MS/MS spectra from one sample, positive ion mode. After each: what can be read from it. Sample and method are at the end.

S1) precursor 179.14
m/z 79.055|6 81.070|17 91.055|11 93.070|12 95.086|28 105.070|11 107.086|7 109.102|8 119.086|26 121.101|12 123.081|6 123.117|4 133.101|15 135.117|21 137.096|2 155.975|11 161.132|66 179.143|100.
Fragments with one fitting formula: 135.117 C10H15+, 133.101 C10H13+, 123.117 C9H15+, 121.101 C9H13+, 119.086 C9H11+, 107.086 C8H11+, 105.070 C8H9+. tR 6.0 min.

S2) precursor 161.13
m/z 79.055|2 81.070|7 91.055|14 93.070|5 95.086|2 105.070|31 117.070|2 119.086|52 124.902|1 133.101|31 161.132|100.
Fragments with one fitting formula: 81.070 C6H9+. tR 6.0 min.

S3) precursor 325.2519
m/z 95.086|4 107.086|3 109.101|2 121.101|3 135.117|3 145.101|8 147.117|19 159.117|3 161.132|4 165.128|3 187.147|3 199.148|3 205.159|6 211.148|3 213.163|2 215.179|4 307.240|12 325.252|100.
Fragments with one fitting formula: 165.128 C11H17O+, 161.132 C12H17+, 159.117 C12H15+, 147.117 C11H15+, 145.101 C11H13+, 135.117 C10H15+, 121.101 C9H13+, 109.101 C8H13+, 107.086 C8H11+, 95.086 C7H11+. tR 6.0 min.

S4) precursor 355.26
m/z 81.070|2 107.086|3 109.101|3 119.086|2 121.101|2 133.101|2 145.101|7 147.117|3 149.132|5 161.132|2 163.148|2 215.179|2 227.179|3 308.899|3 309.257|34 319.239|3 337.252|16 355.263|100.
Fragments with one fitting formula: 163.148 C12H19+, 161.132 C12H17+, 149.132 C11H17+, 147.117 C11H15+, 145.101 C11H13+, 133.101 C10H13+, 121.101 C9H13+, 119.086 C9H11+, 109.101 C8H13+, 107.086 C8H11+, 81.070 C6H9+. tR 6.1 min.

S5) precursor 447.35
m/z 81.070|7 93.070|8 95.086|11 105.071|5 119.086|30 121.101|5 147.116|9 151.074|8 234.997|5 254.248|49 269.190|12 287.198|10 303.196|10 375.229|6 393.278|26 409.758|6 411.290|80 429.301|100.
Fragments with one fitting formula: 147.116 C11H15+, 119.086 C9H11+, 95.086 C7H11+, 93.070 C7H9+, 81.070 C6H9+. tR 5.9 min.

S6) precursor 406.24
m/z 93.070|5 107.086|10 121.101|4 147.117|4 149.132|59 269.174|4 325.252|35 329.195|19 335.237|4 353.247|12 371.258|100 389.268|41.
Fragments with one fitting formula: 149.132 C11H17+, 107.086 C8H11+. tR 6.0 min.

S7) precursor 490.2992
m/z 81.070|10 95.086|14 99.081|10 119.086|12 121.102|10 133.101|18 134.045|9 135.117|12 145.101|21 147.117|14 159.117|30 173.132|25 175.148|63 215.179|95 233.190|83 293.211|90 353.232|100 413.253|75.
Fragments with one fitting formula: 173.132 C13H17+, 159.117 C12H15+, 147.117 C11H15+, 145.101 C11H13+, 135.117 C10H15+, 133.101 C10H13+, 121.102 C9H13+, 119.086 C9H11+, 99.081 C6H11O+, 95.086 C7H11+, 81.070 C6H9+. tR 6.0 min.

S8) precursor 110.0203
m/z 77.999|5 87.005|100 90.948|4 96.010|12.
Reads as magnesium adduct ion (MgC2H4N3O+). tR 6.0 min.

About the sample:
Species: Homo sapiens
Mass spectrometer: Q Exactive
Material: feces
Method: Q Exactive
Study: AMG SeedGrant
Keywords: fecal, American gut, uk gut
